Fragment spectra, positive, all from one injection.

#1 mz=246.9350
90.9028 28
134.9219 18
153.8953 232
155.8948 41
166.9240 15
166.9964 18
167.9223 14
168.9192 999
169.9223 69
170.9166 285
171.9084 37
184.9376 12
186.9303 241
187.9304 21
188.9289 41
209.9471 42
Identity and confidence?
Reads as inorganic or metal-containing ion. RT 3.8 min.

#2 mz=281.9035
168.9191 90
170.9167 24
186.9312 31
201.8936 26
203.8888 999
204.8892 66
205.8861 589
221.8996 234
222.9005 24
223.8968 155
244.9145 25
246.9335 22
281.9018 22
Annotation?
Reads as inorganic or metal-containing ion. RT 3.8 min.

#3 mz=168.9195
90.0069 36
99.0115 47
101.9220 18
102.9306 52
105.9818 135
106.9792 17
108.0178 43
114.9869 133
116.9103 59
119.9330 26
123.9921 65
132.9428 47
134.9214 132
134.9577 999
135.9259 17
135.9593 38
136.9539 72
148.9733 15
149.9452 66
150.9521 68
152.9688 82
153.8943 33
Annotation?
Reads as inorganic or metal-containing ion. RT 3.8 min.

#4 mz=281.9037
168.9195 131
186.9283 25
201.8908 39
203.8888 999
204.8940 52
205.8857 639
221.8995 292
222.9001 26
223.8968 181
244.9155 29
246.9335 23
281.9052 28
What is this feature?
Reads as inorganic or metal-containing ion. RT 3.9 min.

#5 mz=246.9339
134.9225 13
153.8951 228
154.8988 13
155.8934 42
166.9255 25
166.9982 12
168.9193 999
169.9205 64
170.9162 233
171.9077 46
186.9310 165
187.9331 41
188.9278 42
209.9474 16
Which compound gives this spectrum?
Reads as inorganic or metal-containing ion. RT 3.9 min.

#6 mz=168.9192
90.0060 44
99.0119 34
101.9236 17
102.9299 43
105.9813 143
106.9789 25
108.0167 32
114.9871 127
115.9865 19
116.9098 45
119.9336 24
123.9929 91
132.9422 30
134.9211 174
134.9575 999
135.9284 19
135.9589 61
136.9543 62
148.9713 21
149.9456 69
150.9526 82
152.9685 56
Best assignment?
Reads as inorganic or metal-containing ion. RT 3.9 min.

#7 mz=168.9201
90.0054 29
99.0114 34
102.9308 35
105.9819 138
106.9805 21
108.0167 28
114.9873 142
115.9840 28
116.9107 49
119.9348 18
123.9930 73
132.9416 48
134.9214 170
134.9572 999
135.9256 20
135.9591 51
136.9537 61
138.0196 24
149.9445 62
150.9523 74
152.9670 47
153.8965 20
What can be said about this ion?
Reads as inorganic or metal-containing ion. RT 4.0 min.

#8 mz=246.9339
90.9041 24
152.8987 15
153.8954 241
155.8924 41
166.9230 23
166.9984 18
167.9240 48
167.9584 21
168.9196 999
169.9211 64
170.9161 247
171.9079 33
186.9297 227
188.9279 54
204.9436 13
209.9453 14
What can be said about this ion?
Reads as inorganic or metal-containing ion. RT 4.1 min.

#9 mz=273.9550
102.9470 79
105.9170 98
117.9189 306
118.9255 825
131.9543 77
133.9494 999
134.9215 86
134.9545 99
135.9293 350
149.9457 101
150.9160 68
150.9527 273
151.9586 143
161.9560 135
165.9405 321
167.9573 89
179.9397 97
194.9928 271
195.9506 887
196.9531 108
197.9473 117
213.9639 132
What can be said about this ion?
Reads as inorganic or metal-containing ion. RT 4.5 min.

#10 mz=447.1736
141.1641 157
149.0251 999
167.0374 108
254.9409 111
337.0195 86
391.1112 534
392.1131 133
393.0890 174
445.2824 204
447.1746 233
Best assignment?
Precursor loses C4H8 to 391.1112. Small ions: 141.1641 C10H21+. No formula scored well. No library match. RT 16.0 min.

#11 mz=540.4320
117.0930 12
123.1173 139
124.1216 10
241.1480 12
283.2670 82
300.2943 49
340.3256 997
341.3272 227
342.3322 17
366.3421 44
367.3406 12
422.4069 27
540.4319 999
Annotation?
Likely formula C31H57NO6 ([M+H]+, ion C31H58NO6+). Likely class: Fatty Acyls. RT 18.2 min.
Structure candidates for C31H57NO6 [M+H]+, most likely first: CCCCCCCCCCCCCCCC(=O)OCCN1C(C)(C)CC(OC(=O)CCC(=O)O)CC1(C)C (in silico), p=0.23; something else, p=0.77

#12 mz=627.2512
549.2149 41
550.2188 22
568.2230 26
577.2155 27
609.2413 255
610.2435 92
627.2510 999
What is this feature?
Precursor loses H2O to 609.2413. Tentative formulas, best first: C34H35N4O8+ 0.10. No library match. RT 18.3 min.

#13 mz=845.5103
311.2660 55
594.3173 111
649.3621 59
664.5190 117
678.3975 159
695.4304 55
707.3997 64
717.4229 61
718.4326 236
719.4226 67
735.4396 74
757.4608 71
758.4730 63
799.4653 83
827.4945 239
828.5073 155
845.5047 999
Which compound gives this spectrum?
Precursor loses H2O to 827.4945, C2H6O to 799.4653. No formula scored well. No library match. RT 20.4 min.

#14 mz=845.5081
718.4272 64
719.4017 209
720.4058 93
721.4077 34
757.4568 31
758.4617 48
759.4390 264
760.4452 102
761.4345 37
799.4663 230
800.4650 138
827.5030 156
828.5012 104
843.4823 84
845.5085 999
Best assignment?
Precursor loses H2O to 827.5030, C2H6O to 799.4663. No formula scored well. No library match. RT 20.6 min.

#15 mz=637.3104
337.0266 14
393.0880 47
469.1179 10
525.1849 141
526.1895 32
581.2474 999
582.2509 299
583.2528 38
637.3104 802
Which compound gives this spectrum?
Precursor loses C4H8 to 581.2474. Tentative formulas, best first: C29H49O15+ 0.45. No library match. RT 22.5 min.

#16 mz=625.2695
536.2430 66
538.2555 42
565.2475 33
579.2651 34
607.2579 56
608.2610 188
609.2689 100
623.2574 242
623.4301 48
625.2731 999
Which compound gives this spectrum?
Precursor loses H2O to 607.2579, CH2O2 to 579.2651, C2H4O2 to 565.2475. Tentative formulas, best first: C34H41O11+ 0.80. Top candidate: [M+H]+ of C34H40O11. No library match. RT 22.7 min.

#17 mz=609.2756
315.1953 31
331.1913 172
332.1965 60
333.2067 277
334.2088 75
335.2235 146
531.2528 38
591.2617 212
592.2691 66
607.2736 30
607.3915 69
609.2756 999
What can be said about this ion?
Precursor loses H2O to 591.2617. Tentative formulas, best first: C35H37N4O6+ 0.17. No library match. RT 23.3 min.

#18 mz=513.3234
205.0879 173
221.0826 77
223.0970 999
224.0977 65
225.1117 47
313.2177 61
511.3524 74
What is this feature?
Tentative formulas, best first: C24H50O9P+ 0.24. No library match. RT 23.4 min.

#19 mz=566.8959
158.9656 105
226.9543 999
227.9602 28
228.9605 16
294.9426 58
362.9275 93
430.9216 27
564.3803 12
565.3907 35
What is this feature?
Reads as inorganic or metal-containing ion. RT 29.0 min.

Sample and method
Source: Desmonostoc sp.
Acquired on: impact
Fraction: BB4
Strain: Cc2 (strain 142)
Dataset: Fractionation of strain 142 and 5
